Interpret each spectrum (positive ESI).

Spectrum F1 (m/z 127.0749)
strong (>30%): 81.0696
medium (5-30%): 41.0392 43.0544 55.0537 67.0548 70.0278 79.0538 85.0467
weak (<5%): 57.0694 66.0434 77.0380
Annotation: C7H11O2+; most likely C7H10O2 as [M+H]+. No structure assigned. It comes off at 8.1 min.
Peak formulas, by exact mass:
  m/z 81.0696 C6H9+ (loss of CH2O2)
  m/z 79.0538 C6H7+ (loss of CH4O2)
  m/z 77.0380 C6H5+ (loss of CH6O2)
  m/z 67.0548 C5H7+ (loss of C2H4O2)
  m/z 55.0537 C4H7+ (loss of C3H4O2)
  m/z 43.0544 C3H7+ (loss of C4H4O2)
  m/z 41.0392 C3H5+ (loss of C4H6O2)

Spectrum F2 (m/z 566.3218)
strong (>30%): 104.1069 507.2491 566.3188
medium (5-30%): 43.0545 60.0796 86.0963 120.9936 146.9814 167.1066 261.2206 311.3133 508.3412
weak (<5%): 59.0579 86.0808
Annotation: Likely the lipid LPC 20:4 (C28H50NO7P, [M+Na]+). It comes off at 8.1 min.
Peak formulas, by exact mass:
  m/z 566.3188 C28H50NNaO7P+ precursor
  m/z 507.2491 C25H41NaO7P+ (loss of C3H9N)
  m/z 167.1066 C10H15O2+
  m/z 146.9814 C2H5NaO4P+
  m/z 104.1069 C5H14NO+
  m/z 86.0963 C5H12N+
  m/z 43.0545 C3H7+

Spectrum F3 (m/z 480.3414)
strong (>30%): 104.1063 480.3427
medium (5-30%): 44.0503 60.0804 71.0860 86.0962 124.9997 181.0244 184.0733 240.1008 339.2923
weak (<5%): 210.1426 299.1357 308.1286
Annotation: C24H51NO6P+; most likely C24H50NO6P as [M+H]+. No structure assigned. Likely class: Glycerophospholipids. This scan alone may not settle the call. It comes off at 7.1 min.
Peak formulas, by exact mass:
  m/z 480.3427 C24H51NO6P+ precursor
  m/z 184.0733 C5H15NO4P+
  m/z 124.9997 C2H6O4P+
  m/z 104.1063 C5H14NO+
  m/z 86.0962 C5H12N+
  m/z 71.0860 C5H11+
  m/z 60.0804 C3H10N+
  m/z 44.0503 C2H6N+

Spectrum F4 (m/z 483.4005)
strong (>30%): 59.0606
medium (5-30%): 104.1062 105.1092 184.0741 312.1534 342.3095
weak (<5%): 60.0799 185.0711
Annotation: By mass alone: 104.1062 C5H14NO+, 59.0606 C2H7N2+. Often a marker: 104.1062 (choline); isomers are possible. It comes off at 8.6 min.

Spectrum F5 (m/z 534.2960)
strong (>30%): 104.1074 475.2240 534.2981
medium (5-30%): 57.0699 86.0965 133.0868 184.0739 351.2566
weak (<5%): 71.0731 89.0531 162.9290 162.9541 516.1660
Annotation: Likely the lipid LPC 16:0 (C24H50NO7P, [M+K]+). It comes off at 7.7 min.
Peak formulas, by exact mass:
  m/z 534.2981 C24H50KNO7P+ precursor
  m/z 475.2240 C21H41KO7P+ (loss of C3H9N)
  m/z 104.1074 C5H14NO+
  m/z 86.0965 C5H12N+
  m/z 57.0699 C4H9+

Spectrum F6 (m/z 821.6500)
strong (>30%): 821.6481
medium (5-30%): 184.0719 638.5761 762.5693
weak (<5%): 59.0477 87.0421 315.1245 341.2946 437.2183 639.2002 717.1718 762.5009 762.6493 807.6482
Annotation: Composition C46H91N2NaO6P+; not identified further. It comes off at 9.3 min.

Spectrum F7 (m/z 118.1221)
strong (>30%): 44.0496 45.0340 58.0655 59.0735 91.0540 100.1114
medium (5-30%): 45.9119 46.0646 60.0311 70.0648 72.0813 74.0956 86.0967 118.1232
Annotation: Likely N,N-Diethylethanolamine, CCN(CC)CCO (C6H15NO, [M+H]+). It comes off at 8.6 min.
Ranked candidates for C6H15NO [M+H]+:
  N,N-Diethylethanolamine, CCN(CC)CCO, p=0.77
  not listed, p=0.23
Peak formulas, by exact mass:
  m/z 118.1232 C6H16NO+ precursor
  m/z 100.1114 C6H14N+ (loss of H2O)
  m/z 86.0967 C5H12N+ (loss of CH4O)
  m/z 74.0956 C4H12N+ (loss of C2H4O)
  m/z 72.0813 C4H10N+ (loss of C2H6O)
  m/z 70.0648 C4H8N+ (loss of C2H8O)
  m/z 58.0655 C3H8N+ (loss of C3H8O)
  m/z 46.0646 C2H8N+ (loss of C4H8O)
  m/z 45.0340 C2H5O+ (loss of C4H11N)
  m/z 44.0496 C2H6N+ (loss of C4H10O)

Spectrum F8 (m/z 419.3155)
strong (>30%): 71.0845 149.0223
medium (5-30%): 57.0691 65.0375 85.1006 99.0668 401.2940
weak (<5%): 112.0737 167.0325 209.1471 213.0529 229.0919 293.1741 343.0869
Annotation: By mass alone: 85.1006 C6H13+, 71.0845 C5H11+, 57.0691 C4H9+. It comes off at 8.6 min.

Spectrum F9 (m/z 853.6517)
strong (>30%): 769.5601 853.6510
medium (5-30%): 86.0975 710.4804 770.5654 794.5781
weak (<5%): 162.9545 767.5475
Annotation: Precursor loses C3H9N to 794.5781. By mass alone: 86.0975 C5H12N+. It comes off at 10.5 min.

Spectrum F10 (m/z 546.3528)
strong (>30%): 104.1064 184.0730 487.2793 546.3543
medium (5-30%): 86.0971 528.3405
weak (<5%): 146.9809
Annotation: Best ion formula, uncertain: C26H54NNaO7P+. It comes off at 9.0 min.
Peak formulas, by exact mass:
  m/z 546.3543 C26H54NNaO7P+ precursor
  m/z 528.3405 C26H52NNaO6P+ (loss of H2O)
  m/z 487.2793 C23H45NaO7P+ (loss of C3H9N)
  m/z 104.1064 C5H14NO+
  m/z 86.0971 C5H12N+

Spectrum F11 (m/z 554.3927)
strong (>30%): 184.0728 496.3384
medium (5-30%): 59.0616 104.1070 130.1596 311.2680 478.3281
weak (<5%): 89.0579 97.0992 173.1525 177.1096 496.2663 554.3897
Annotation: By mass alone: 130.1596 C8H20N+, 104.1070 C5H14NO+. Often a marker: 104.1070 (choline); isomers are possible. It comes off at 8.6 min.

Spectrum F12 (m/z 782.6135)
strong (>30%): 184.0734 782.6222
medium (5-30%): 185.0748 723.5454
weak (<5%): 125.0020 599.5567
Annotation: Best ion formula, uncertain: C44H85N3O6P+. It comes off at 9.9 min.
Peak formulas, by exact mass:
  m/z 782.6222 C44H85N3O6P+ precursor
  m/z 723.5454 C41H76N2O6P+ (loss of C3H9N)
  m/z 184.0734 C5H15NO4P+

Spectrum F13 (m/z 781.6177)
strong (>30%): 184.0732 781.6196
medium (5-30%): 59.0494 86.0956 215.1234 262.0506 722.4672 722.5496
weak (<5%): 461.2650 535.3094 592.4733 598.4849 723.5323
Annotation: C45H86N2O6P+; most likely C45H85N2O6P as [M+H]+. No structure assigned. It comes off at 8.7 min.
Peak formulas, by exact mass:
  m/z 781.6196 C45H86N2O6P+ precursor
  m/z 722.5496 C42H77NO6P+ (loss of C3H9N)
  m/z 184.0732 C5H15NO4P+
  m/z 86.0956 C5H12N+
  m/z 59.0494 C3H7O+

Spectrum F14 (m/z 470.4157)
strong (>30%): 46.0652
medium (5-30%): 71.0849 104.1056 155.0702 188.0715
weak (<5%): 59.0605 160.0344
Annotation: By mass alone: 71.0849 C5H11+, 46.0652 C2H8N+. It comes off at 8.1 min.

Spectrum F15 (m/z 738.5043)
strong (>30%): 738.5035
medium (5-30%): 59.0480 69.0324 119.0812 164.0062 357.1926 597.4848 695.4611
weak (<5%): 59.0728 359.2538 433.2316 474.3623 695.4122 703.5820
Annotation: Best ion formula, uncertain: C41H73NO8P+. This scan alone may not settle the call. It comes off at 7.8 min.

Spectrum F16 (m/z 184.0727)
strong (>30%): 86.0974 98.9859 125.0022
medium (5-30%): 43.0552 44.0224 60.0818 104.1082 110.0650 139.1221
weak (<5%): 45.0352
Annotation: Best ion formula, uncertain: C5H15NO4P+. This spectrum alone may not be enough to confirm it. It comes off at 9.4 min.

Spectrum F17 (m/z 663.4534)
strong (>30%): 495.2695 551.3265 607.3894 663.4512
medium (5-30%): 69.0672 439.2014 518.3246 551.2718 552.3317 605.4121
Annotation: Likely Tris(2,4-di-tert-butylphenyl)phosphate, CC(C)(C)c1ccc(OP(=O)(Oc2ccc(C(C)(C)C)cc2C(C)(C)C)Oc2ccc(C(C)(C)C)cc2C(C)(C)C)c(C(C)(C)C)c1 (C42H63O4P, [M+H]+). It comes off at 8.4 min.
Ranked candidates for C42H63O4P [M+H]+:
  Tris(2,4-di-tert-butylphenyl)phosphate, CC(C)(C)c1ccc(OP(=O)(Oc2ccc(C(C)(C)C)cc2C(C)(C)C)Oc2ccc(C(C)(C)C)cc2C(C)(C)C)c(C(C)(C)C)c1, p=0.75
  not listed, p=0.25
Peak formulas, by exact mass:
  m/z 663.4512 C42H64O4P+ precursor
  m/z 607.3894 C38H56O4P+ (loss of C4H8)
  m/z 605.4121 C39H58O3P+ (loss of C3H6O)
  m/z 551.3265 C34H48O4P+
  m/z 439.2014 C26H32O4P+

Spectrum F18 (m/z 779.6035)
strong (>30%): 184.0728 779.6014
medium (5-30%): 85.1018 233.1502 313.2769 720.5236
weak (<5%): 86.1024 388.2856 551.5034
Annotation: Likely the lipid SM 40:5;O2 (C45H83N2O6P, [M+H]+). It comes off at 9.8 min.
Peak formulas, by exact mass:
  m/z 779.6014 C45H84N2O6P+ precursor
  m/z 388.2856 C24H38NO3+
  m/z 184.0728 C5H15NO4P+
  m/z 85.1018 C6H13+

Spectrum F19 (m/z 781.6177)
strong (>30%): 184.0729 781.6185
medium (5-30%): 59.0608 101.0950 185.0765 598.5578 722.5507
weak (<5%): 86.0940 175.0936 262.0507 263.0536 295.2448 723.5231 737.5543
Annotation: Best ion formula, uncertain: C45H86N2O6P+. It comes off at 9.2 min.
Peak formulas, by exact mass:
  m/z 781.6185 C45H86N2O6P+ precursor
  m/z 737.5543 C42H78N2O6P+ (loss of C3H8)
  m/z 722.5507 C42H77NO6P+ (loss of C3H9N)
  m/z 598.5578 C40H72NO2+
  m/z 184.0729 C5H15NO4P+
  m/z 59.0608 C2H7N2+

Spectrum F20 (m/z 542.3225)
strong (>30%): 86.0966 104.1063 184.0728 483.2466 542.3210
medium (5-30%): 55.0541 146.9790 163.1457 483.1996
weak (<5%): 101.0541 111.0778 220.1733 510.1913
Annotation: Likely the lipid LPC 20:5 (C28H48NO7P, [M+H]+). It comes off at 9.8 min.
Peak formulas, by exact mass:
  m/z 542.3210 C28H49NO7P+ precursor
  m/z 184.0728 C5H15NO4P+
  m/z 104.1063 C5H14NO+
  m/z 86.0966 C5H12N+
  m/z 55.0541 C4H7+

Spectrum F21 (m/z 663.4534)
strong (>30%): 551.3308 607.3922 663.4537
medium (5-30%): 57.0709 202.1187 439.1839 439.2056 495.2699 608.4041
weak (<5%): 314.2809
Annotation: [M+H]+ of C42H63O4P; a weak lead is Tris(2,4-di-tert-butylphenyl)phosphate, CC(C)(C)c1ccc(OP(=O)(Oc2ccc(C(C)(C)C)cc2C(C)(C)C)Oc2ccc(C(C)(C)C)cc2C(C)(C)C)c(C(C)(C)C)c1 or something close to it. It comes off at 7.2 min.
Ranked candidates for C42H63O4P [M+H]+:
  Tris(2,4-di-tert-butylphenyl)phosphate, CC(C)(C)c1ccc(OP(=O)(Oc2ccc(C(C)(C)C)cc2C(C)(C)C)Oc2ccc(C(C)(C)C)cc2C(C)(C)C)c(C(C)(C)C)c1, p=0.15
  tris(3,4-ditert-butylphenyl) phosphate, CC(C)(C)c1ccc(OP(=O)(Oc2ccc(C(C)(C)C)c(C(C)(C)C)c2)Oc2ccc(C(C)(C)C)c(C(C)(C)C)c2)cc1C(C)(C)C, p=0.06
  tris(3,5-ditert-butylphenyl) phosphate, CC(C)(C)c1cc(OP(=O)(Oc2cc(C(C)(C)C)cc(C(C)(C)C)c2)Oc2cc(C(C)(C)C)cc(C(C)(C)C)c2)cc(C(C)(C)C)c1, p=0.05
  tris(2,6-ditert-butylphenyl) phosphate, CC(C)(C)c1cccc(C(C)(C)C)c1OP(=O)(Oc1c(C(C)(C)C)cccc1C(C)(C)C)Oc1c(C(C)(C)C)cccc1C(C)(C)C, p=0.05
  tris(2,5-ditert-butylphenyl) phosphate, CC(C)(C)c1ccc(C(C)(C)C)c(OP(=O)(Oc2cc(C(C)(C)C)ccc2C(C)(C)C)Oc2cc(C(C)(C)C)ccc2C(C)(C)C)c1, p=0.04
  not listed, p=0.65
Peak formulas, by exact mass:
  m/z 663.4537 C42H64O4P+ precursor
  m/z 607.3922 C38H56O4P+ (loss of C4H8)
  m/z 551.3308 C34H48O4P+
  m/z 439.2056 C26H32O4P+
  m/z 57.0709 C4H9+

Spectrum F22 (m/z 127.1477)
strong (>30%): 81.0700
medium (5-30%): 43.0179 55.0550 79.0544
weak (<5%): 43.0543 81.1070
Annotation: Best ion formula, uncertain: C9H19+. This spectrum alone may not be enough to confirm it. Some main peaks are unassigned, so the spectrum may be mixed. It comes off at 9.9 min.

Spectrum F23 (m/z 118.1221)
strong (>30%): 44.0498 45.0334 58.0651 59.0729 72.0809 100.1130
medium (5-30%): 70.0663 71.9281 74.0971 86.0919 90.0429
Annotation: Likely N,N-Diethylethanolamine, CCN(CC)CCO (C6H15NO, [M+H]+). Likely class: Organonitrogen compounds. It comes off at 9.2 min.
Ranked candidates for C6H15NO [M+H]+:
  N,N-Diethylethanolamine, CCN(CC)CCO, p=0.79
  not listed, p=0.21
Peak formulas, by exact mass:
  m/z 100.1130 C6H14N+ (loss of H2O)
  m/z 74.0971 C4H12N+ (loss of C2H4O)
  m/z 72.0809 C4H10N+ (loss of C2H6O)
  m/z 58.0651 C3H8N+ (loss of C3H8O)
  m/z 45.0334 C2H5O+ (loss of C4H11N)
  m/z 44.0498 C2H6N+ (loss of C4H10O)

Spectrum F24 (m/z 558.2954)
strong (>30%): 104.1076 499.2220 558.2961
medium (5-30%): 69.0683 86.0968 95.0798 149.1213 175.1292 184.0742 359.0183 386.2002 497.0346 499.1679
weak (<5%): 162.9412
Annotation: A weak lead: LPC 18:2, C26H50NO7P, [M+K]+. It comes off at 8.4 min.
Peak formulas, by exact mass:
  m/z 558.2961 C26H50KNO7P+ precursor
  m/z 499.2220 C23H41KO7P+ (loss of C3H9N)
  m/z 104.1076 C5H14NO+
  m/z 86.0968 C5H12N+

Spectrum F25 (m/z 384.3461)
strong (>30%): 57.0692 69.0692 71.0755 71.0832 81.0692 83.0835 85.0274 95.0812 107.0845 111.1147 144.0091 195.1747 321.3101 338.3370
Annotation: Composition C23H46NO3+; not identified further. Some main peaks are unassigned, so the spectrum may be mixed. It comes off at 8.7 min.

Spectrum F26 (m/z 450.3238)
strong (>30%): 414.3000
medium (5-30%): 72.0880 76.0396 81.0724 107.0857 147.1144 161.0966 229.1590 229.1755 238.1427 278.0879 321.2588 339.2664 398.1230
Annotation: By mass alone: 107.0857 C8H11+, 76.0396 C2H6NO2+. It comes off at 9.7 min.

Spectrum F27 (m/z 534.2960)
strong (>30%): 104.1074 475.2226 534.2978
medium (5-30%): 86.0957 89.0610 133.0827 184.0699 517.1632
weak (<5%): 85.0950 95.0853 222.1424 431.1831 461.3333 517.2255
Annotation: Likely the lipid LPC 16:0 (C24H50NO7P, [M+K]+). This scan alone may not settle the call. It comes off at 7.1 min.
Peak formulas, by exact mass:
  m/z 534.2978 C24H50KNO7P+ precursor
  m/z 475.2226 C21H41KO7P+ (loss of C3H9N)
  m/z 104.1074 C5H14NO+
  m/z 86.0957 C5H12N+

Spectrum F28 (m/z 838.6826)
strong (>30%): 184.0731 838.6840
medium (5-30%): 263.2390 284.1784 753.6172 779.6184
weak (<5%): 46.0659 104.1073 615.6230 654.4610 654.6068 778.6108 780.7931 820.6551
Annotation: By mass alone: 104.1073 C5H14NO+, 46.0659 C2H8N+. It comes off at 8.6 min.

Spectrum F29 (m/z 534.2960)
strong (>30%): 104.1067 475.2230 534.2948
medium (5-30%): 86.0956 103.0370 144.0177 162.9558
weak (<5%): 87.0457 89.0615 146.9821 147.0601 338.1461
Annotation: Likely the lipid LPC 16:0 (C24H50NO7P, [M+K]+). It comes off at 8.9 min.
Peak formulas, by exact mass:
  m/z 534.2948 C24H50KNO7P+ precursor
  m/z 475.2230 C21H41KO7P+ (loss of C3H9N)
  m/z 162.9558 C2H5KO4P+
  m/z 104.1067 C5H14NO+
  m/z 86.0956 C5H12N+

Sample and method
Source: Homo sapiens
Acquired on: 6545 Q-TOF LC/MS
Gradient duration: 120 min
Dose: 10 uL injection
Study: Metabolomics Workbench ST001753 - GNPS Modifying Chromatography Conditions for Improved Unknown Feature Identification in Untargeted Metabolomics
Keywords: GNPS
